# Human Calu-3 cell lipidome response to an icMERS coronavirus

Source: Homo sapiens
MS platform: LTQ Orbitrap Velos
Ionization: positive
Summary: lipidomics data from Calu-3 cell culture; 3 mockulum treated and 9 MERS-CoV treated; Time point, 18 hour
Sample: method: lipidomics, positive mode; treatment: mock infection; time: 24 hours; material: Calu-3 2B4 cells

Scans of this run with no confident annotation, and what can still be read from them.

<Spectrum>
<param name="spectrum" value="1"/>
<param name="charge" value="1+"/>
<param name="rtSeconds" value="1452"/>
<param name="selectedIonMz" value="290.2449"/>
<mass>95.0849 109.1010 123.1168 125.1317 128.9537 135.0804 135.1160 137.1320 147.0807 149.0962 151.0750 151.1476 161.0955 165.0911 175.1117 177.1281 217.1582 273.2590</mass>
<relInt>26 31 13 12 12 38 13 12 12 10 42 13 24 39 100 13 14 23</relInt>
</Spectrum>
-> Best ion formula, uncertain: C17H33NNaO+. Another ion of the same compound would help confirm this. Some main peaks are unassigned, so the spectrum may be mixed.

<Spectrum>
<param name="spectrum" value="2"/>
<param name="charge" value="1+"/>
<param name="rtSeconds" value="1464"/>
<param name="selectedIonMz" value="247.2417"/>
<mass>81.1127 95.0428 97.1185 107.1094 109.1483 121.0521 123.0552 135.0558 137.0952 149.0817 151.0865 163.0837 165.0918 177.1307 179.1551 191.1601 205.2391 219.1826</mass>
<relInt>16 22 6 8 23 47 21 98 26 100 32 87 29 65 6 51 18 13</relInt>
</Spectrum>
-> Ion formula C18H31+; adduct and structure open. This scan alone may not settle the call. Some main peaks are unassigned, so the spectrum may be mixed.

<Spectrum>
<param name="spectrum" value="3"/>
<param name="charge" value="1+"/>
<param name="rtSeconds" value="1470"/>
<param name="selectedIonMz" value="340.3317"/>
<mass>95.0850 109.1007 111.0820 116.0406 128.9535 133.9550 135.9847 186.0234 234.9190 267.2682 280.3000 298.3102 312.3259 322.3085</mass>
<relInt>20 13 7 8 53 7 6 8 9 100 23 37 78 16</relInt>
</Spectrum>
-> Low-mass fragments fit 109.1007 C8H13+, 95.0850 C7H11+.

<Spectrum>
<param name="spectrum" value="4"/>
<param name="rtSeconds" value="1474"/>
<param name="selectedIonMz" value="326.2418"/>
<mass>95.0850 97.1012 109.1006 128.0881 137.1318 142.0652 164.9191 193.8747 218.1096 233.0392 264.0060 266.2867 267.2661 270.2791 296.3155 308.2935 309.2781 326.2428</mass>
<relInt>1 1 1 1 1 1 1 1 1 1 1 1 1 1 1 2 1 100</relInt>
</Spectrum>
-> Low-mass fragments fit 137.1318 C10H17+, 109.1006 C8H13+, 97.1012 C7H13+, 95.0850 C7H11+.

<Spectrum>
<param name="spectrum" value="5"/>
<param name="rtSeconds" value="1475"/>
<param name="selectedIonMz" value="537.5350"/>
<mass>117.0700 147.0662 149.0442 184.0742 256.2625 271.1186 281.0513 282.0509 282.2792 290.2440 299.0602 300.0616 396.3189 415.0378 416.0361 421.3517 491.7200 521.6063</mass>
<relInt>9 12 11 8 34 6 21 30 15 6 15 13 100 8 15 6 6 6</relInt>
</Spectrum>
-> Low-mass fragments fit 147.0662 C7H7N4+, 117.0700 C9H9+.

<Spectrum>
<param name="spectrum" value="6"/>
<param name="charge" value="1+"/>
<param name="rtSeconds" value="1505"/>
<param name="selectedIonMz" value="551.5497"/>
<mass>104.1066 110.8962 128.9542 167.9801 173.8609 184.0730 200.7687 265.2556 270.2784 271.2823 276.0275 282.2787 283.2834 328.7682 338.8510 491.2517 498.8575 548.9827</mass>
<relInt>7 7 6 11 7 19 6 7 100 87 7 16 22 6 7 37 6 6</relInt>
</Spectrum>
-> Best ion formula, uncertain: C35H71N2O2+. Some main peaks are unassigned, so the spectrum may be mixed.

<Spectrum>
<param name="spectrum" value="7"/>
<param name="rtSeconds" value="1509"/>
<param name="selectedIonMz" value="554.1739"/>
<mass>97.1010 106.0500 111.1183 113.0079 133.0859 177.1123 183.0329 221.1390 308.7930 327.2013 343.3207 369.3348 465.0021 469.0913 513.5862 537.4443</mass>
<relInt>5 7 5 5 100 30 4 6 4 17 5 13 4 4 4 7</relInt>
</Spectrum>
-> Low-mass fragments fit 133.0859 C6H13O3+, 106.0500 C3H8NO3+, 97.1010 C7H13+. Possible markers: 133.0859 (polyethylene glycol unit).

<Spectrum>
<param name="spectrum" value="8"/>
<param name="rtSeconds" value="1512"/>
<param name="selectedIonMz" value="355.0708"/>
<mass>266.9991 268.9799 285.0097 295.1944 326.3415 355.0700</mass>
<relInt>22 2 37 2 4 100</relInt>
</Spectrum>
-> Likely siloxane background ion. Confidence 0.95.

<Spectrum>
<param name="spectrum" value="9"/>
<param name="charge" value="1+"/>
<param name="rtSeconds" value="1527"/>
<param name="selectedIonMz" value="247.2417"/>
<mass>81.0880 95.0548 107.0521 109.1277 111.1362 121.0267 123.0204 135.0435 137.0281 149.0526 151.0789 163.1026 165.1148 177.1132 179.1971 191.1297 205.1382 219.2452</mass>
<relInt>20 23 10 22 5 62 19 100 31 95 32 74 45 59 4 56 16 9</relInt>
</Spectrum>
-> Ion formula C18H31+; adduct and structure open. This scan alone may not settle the call. Some main peaks are unassigned, so the spectrum may be mixed.

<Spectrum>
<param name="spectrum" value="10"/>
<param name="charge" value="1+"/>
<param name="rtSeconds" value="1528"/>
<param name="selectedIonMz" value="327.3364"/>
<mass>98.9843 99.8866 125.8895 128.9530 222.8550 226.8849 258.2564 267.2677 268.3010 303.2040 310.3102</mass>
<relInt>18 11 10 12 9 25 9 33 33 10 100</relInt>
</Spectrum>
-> Likely formula C20H42N2O ([M+H]+, ion C20H43N2O+). Confidence 0.80.
Chance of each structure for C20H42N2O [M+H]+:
N-(2-aminoethyl)octadecanamide, CCCCCCCCCCCCCCCCCC(=O)NCCN, p=16%
CCCCCCCCCCCCCNCCCCCNC(C)=O, p=4%
not listed, p=80%
Annotated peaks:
310.3102 C20H40NO+ (NH3 lost)
267.2677 C18H35O+ (C2H8N2 lost)

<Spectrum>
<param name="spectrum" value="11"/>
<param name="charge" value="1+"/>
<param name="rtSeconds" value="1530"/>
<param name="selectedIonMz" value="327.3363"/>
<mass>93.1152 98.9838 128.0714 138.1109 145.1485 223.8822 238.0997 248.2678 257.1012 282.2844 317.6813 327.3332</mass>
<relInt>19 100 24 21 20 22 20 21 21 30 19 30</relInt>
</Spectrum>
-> Ion formula C20H43N2O+; adduct and structure open. This scan alone may not settle the call.

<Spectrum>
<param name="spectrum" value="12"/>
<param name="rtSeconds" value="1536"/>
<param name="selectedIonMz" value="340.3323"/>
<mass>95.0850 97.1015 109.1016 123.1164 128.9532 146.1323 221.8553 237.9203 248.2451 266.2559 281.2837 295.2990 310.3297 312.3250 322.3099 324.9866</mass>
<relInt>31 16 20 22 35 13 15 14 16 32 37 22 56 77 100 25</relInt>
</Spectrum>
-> Low-mass fragments fit 123.1164 C9H15+, 109.1016 C8H13+, 97.1015 C7H13+, 95.0850 C7H11+.

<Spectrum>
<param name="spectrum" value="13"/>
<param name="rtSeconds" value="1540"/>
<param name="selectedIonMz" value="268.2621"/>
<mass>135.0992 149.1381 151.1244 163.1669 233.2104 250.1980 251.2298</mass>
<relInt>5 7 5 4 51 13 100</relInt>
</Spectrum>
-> Best ion formula, uncertain: C17H34NO+. This scan alone may not settle the call. Some main peaks are unassigned, so the spectrum may be mixed.

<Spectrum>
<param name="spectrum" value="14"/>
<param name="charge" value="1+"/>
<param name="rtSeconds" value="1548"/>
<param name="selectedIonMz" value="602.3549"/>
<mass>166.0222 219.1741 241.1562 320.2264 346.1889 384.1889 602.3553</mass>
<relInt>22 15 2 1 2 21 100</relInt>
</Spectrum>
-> Likely Cn1c(=O)n(Cc2cc(C(C)(C)C)c(O)c(C(C)(C)C)c2)c(=O)n(Cc2cc(C(C)(C)C)c(O)c(C(C)(C)C)c2)c1=O (C34H49N3O5, [M+Na]+). Class: Benzene and substituted derivatives. Confidence 0.77.
Chance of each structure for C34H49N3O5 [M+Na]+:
Cn1c(=O)n(Cc2cc(C(C)(C)C)c(O)c(C(C)(C)C)c2)c(=O)n(Cc2cc(C(C)(C)C)c(O)c(C(C)(C)C)c2)c1=O, p=77%
not listed, p=23%
Annotated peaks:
602.3553 precursor
384.1889 C19H27N3NaO4+
346.1889 C20H25N3NaO+
241.1562 C15H22NaO+
219.1741 C15H23O+
166.0222 C4H5N3NaO3+

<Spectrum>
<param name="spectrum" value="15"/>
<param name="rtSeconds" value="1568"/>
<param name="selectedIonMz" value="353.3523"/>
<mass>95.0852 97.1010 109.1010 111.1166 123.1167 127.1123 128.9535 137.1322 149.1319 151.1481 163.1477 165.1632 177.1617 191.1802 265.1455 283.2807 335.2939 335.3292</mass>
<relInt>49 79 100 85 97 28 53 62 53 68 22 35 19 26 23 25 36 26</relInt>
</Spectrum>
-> Best ion formula, uncertain: C22H45N2O+. This scan alone may not settle the call. Confidence 0.67.
Annotated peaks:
191.1802 C14H23+ (C8H22N2O lost)
165.1632 C12H21+ (C10H24N2O lost)
163.1477 C12H19+ (C10H26N2O lost)
151.1481 C11H19+
149.1319 C11H17+
137.1322 C10H17+
127.1123 C8H15O+
123.1167 C9H15+
111.1166 C8H15+
109.1010 C8H13+
97.1010 C7H13+
95.0852 C7H11+

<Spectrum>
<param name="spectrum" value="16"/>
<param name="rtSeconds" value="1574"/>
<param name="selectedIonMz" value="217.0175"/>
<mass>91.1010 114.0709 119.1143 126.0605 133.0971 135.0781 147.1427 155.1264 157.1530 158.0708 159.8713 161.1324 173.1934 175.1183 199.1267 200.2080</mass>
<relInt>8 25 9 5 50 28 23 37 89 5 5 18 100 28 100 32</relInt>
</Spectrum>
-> No confident match or formula.

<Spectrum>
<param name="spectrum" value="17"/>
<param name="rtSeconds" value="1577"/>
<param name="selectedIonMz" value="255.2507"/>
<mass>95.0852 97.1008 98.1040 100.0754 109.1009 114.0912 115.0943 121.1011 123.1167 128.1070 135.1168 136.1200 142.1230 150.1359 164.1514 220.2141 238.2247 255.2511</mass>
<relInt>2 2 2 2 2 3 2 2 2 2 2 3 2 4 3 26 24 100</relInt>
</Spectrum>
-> Ion formula C16H32NO+; adduct and structure open. The selected precursor is its M+1 isotope peak.

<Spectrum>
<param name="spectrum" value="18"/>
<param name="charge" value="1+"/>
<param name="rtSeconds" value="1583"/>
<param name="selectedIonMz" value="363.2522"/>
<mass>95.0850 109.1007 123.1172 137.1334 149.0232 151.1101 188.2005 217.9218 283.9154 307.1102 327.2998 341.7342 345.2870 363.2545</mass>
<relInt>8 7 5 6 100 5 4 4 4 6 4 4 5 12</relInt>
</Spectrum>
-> Best ion formula, uncertain: C22H35O4+. This scan alone may not settle the call. Confidence 0.76.
Annotated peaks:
363.2545 precursor
149.0232 C8H5O3+
123.1172 C9H15+
109.1007 C8H13+
95.0850 C7H11+

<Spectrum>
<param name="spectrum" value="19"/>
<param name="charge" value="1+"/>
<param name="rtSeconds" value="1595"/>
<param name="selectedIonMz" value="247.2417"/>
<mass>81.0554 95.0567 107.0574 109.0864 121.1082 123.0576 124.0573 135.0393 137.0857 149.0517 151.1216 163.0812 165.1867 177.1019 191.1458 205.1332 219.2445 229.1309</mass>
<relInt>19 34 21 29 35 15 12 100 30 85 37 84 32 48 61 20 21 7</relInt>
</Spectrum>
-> Ion formula C18H31+; adduct and structure open. This scan alone may not settle the call. Some main peaks are unassigned, so the spectrum may be mixed.

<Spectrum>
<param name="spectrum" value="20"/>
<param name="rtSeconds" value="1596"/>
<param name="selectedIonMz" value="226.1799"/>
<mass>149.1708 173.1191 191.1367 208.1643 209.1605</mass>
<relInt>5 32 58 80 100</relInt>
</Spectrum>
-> Best ion formula, uncertain: C13H24NO2+. This scan alone may not settle the call. Some main peaks are unassigned, so the spectrum may be mixed.

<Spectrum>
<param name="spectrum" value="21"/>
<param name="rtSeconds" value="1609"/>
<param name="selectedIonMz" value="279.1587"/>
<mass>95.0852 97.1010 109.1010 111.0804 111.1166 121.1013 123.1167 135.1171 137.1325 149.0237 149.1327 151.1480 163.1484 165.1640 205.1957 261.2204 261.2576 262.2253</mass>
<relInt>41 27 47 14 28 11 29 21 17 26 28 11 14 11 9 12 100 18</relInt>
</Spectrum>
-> Likely formula C16H22O4 ([M+H]+, ion C16H23O4+). Confidence 0.95.
Chance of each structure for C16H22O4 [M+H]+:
Dibutyl phthalate, CCCCOC(=O)c1ccccc1C(=O)OCCCC, p=11%
Diisobutyl phthalate, CC(C)COC(=O)c1ccccc1C(=O)OCC(C)C, p=3%
not listed, p=86%
Annotated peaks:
165.1640 C12H21+ (C4H2O4 lost)
163.1484 C12H19+ (C4H4O4 lost)
151.1480 C11H19+ (C5H4O4 lost)
149.1327 C11H17+ (C5H6O4 lost)
149.0237 C8H5O3+ (C8H18O lost)
137.1325 C10H17+ (C6H6O4 lost)
135.1171 C10H15+ (C6H8O4 lost)
123.1167 C9H15+ (C7H8O4 lost)
121.1013 C9H13+ (C7H10O4 lost)
111.1166 C8H15+ (C8H8O4 lost)
111.0804 C7H11O+ (C9H12O3 lost)
109.1010 C8H13+ (C8H10O4 lost)
97.1010 C7H13+ (C9H10O4 lost)
95.0852 C7H11+ (C9H12O4 lost)

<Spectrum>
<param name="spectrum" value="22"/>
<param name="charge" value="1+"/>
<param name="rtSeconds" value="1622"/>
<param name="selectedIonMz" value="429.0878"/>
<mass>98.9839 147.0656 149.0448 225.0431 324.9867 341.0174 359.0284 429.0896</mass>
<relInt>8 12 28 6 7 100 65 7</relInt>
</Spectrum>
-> Likely siloxane background ion. Confidence 0.95.

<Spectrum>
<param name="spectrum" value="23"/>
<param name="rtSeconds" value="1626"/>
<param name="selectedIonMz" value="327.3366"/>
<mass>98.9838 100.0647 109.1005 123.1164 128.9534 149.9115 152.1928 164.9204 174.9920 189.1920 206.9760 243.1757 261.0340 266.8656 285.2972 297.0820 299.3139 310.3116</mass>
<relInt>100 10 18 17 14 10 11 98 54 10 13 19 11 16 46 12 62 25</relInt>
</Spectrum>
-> Losses from the precursor: NH3 to 310.3116. Low-mass fragments fit 123.1164 C9H15+, 109.1005 C8H13+.

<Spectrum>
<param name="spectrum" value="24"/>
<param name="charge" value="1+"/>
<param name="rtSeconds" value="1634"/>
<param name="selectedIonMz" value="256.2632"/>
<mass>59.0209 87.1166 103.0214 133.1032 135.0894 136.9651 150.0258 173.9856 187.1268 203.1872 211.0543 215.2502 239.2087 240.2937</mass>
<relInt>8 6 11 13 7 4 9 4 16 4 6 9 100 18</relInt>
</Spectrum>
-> Ion formula C16H34NO+; adduct and structure open. This scan alone may not settle the call. Some main peaks are unassigned, so the spectrum may be mixed.

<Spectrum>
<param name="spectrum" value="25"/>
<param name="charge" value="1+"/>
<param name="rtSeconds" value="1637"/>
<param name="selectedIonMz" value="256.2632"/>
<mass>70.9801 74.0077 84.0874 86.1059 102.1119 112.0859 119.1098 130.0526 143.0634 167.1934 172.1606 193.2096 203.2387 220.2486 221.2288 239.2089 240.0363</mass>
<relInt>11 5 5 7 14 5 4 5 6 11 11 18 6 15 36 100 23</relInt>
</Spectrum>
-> Best ion formula, uncertain: C16H34NO+. This scan alone may not settle the call. Some main peaks are unassigned, so the spectrum may be mixed.
